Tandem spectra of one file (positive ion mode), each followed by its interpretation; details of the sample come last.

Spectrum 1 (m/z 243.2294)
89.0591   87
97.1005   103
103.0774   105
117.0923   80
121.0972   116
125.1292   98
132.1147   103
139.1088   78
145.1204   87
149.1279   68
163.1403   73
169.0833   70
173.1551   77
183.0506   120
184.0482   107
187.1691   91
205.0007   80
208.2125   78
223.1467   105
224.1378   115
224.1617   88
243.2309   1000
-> Best ion formula, uncertain: C15H31O2+. A better scan would help confirm this. RT 449 s.

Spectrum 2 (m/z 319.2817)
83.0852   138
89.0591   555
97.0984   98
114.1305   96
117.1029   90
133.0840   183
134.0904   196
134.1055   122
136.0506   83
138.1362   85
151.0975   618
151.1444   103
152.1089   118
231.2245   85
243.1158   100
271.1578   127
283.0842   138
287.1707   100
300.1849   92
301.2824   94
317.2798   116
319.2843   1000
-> Best ion formula, uncertain: C18H39O4+. Possibly formed in the source. RT 406 s.

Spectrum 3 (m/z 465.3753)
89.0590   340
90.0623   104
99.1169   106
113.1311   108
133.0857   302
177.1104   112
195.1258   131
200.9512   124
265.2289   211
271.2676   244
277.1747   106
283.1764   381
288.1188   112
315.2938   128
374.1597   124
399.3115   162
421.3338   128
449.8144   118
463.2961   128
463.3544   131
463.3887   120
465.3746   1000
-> Ion formula C25H53O7+; adduct and structure open. A better scan would help confirm this. RT 425 s.

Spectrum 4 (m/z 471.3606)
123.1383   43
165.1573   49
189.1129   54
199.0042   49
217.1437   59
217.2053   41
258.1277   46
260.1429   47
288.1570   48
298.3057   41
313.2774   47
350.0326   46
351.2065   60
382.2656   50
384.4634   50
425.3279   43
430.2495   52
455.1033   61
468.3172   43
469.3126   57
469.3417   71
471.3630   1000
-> Best ion formula, uncertain: C27H51O6+. A better scan would help confirm this. RT 461 s.

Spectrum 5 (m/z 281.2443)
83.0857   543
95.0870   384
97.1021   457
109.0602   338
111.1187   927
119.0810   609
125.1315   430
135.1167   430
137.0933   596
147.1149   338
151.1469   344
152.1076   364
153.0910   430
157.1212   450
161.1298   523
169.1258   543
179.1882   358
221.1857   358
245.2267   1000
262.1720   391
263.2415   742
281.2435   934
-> Best ion formula, uncertain: C18H33O2+. A better scan would help confirm this. Much of the strong signal is not assigned to this ion. RT 459 s.

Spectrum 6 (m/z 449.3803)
85.0983   201
89.0584   324
111.1164   85 = C8H15+
127.1467   127 = C9H19+
131.0687   73 = C6H11O3+
133.0862   979
134.0885   101
145.1227   95 = C8H17O2+
151.1026   82
169.1917   125
177.1134   218
178.1166   72
195.1221   98 = C8H19O5+
211.2304   86
239.1493   916 = C10H23O6+
240.1568   82
299.2933   257 = C19H39O2+
300.2971   110
343.3209   146 = C21H43O3+
344.3250   85
447.3929   100
449.3845   1000 = C25H53O6+ precursor
-> Tentatively CCCCCCCCCCCCCCCOCCOCCOCCOCCOCCO or a related isomer (C25H52O6, [M+H]+). Class: Organooxygen compounds. Confidence 0.53. RT 470 s.
Chance of each structure for C25H52O6 [M+H]+: CCCCCCCCCCCCCCCOCCOCCOCCOCCOCCO 0.53; not listed 0.47

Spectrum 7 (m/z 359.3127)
90.0591   141
95.0852   158 = C7H11+
97.1006   207 = C7H13+
99.0796   128 = C6H11O+
99.1184   168 = C7H15+
109.1007   139 = C8H13+
110.1016   144
111.1105   125
123.1169   245 = C9H15+
139.1512   133
151.0983   125
155.1817   152
184.8945   139
187.1693   147 = C11H23O2+
218.1009   139
249.2664   196
267.2686   851 = C18H35O+ (C3H8O3 lost)
268.2758   152
285.2756   326 = C18H37O2+ (C3H6O2 lost)
303.2936   179
341.3056   1000 = C21H41O3+ (H2O lost)
342.3161   258
-> Best ion formula, uncertain: C21H43O4+. Confidence 0.83. RT 481 s.

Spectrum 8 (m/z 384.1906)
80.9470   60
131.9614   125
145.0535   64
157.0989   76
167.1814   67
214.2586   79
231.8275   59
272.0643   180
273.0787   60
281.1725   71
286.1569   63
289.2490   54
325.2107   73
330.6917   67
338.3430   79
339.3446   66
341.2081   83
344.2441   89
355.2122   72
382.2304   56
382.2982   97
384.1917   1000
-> Best ion formula, uncertain: C24H27NNaO2+. Another ion of the same compound would help confirm this. RT 449 s.

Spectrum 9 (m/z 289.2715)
85.0984   158
89.0592   318
106.9768   62
107.0709   1000 = C4H11O3+
113.1326   166 = C8H17+
127.1477   110 = C9H19+
141.1678   100
161.0623   64
183.2120   83 = C13H27+
184.2089   108
233.1017   60
260.0847   108
267.1741   46
268.1935   35
285.1626   106
287.2079   69
-> Likely formula C17H36O3 ([M+H]+, ion C17H37O3+). A better scan would help confirm this. Confidence 0.85. RT 431 s.
Chance of each structure for C17H36O3 [M+H]+: 2-(2-tridecoxyethoxy)ethanol, CCCCCCCCCCCCCOCCOCCO 0.32; 2-[2-(11-methyldodecoxy)ethoxy]ethanol, CC(C)CCCCCCCCCCOCCOCCO 0.03; not listed 0.65

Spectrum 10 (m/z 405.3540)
87.9147   50
89.0601   108
91.0757   51 = C4H11O2+
107.0685   121 = C4H11O3+
111.1162   53 = C8H15+
133.0854   273
134.0889   63
151.0936   86
155.0918   51
177.1099   89
178.1317   57
195.1239   831 = C8H19O5+
196.1274   82
198.1286   50
248.1341   73
299.2886   83
301.3027   56
357.2622   56
360.3264   85
361.3275   52 = C21H45O4+ (C2H4O lost)
384.2670   56
405.3576   1000 = C23H49O5+ precursor
-> Best ion formula, uncertain: C23H49O5+. Confidence 0.58. RT 472 s.
Chance of each structure for C23H48O5 [M+H]+: 2-[2-[2-(2-pentadecoxyethoxy)ethoxy]ethoxy]ethanol, CCCCCCCCCCCCCCCOCCOCCOCCOCCO 0.30; 1-[2-[2-[2-(2-pentoxyethoxy)ethoxy]ethoxy]ethoxy]decane, CCCCCCCCCCOCCOCCOCCOCCOCCCCC 0.03; not listed 0.67

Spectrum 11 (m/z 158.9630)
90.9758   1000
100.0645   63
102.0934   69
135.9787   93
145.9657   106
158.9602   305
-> Reads as inorganic or metal-containing ion. Confidence 0.80. RT 589 s.

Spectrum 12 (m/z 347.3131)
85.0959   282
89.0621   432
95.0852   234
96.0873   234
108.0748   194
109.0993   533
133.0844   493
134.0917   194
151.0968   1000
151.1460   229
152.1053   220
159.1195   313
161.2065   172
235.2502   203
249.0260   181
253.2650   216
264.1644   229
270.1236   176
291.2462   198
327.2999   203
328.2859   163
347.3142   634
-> Best ion formula, uncertain: C20H43O4+. Much of the strong signal is not assigned to this ion. RT 454 s.

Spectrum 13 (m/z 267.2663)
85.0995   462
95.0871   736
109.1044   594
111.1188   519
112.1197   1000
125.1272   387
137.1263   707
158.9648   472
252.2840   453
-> Best ion formula, uncertain: C18H35O+. A better scan would help confirm this. RT 508 s.

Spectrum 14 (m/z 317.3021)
83.0863   240 = C6H11+
85.0994   271 = C6H13+
89.0611   403
95.1180   137
97.0984   129
107.0697   1000 = C4H11O3+
113.1375   193
127.1476   197 = C9H19+
150.0574   185
150.1281   176
155.1787   180 = C11H23+
211.0078   86
299.1580   283
317.3028   210 = C19H41O3+ precursor
-> Likely formula C19H40O3 ([M+H]+, ion C19H41O3+). A better scan would help confirm this. Confidence 0.86. RT 478 s.
Chance of each structure for C19H40O3 [M+H]+: 2-(2-pentadecoxyethoxy)ethanol, CCCCCCCCCCCCCCCOCCOCCO 0.39; 2-[2-(3,7,11-trimethyldodecoxy)ethoxy]ethanol, CC(C)CCCC(C)CCCC(C)CCOCCOCCO 0.04; not listed 0.57

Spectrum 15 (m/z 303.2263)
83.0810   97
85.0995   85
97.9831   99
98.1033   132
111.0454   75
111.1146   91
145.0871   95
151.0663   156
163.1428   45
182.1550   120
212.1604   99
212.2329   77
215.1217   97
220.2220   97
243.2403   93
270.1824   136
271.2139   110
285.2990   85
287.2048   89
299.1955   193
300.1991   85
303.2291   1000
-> Best ion formula, uncertain: C18H32NaO2+. Another ion of the same compound would help confirm this. RT 450 s.

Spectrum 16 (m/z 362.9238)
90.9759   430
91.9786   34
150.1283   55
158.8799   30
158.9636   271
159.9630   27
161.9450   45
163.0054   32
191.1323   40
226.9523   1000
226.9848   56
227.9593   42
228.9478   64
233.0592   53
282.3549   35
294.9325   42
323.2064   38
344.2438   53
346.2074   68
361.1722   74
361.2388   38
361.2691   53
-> Reads as inorganic or metal-containing ion. Confidence 0.80. RT 589 s.

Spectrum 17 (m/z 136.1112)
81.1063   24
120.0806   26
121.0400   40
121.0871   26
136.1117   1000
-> Best ion formula, uncertain: C9H14N+. RT 501 s.

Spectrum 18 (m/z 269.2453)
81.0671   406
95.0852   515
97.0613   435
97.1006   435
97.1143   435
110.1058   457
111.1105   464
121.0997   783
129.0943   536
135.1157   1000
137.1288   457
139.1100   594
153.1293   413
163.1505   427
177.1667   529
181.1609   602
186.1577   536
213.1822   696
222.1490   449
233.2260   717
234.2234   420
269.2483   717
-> Best ion formula, uncertain: C17H33O2+. Much of the strong signal is not assigned to this ion. RT 462 s.

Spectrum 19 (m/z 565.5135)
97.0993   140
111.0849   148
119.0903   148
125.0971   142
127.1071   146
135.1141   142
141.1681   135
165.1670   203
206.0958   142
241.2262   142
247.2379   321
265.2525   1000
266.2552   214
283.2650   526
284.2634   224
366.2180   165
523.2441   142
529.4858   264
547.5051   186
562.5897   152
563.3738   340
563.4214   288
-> Best ion formula, uncertain: C36H69O4+. Much of the strong signal is not assigned to this ion. RT 479 s.

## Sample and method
Organism: Homo sapiens
Acquired on: maXis
Extract: ethanol-water (1:1)
Time: 4 months after first collection (Time2)
Method: maXis Impact, ESI positive
Material: hand skin swab
Data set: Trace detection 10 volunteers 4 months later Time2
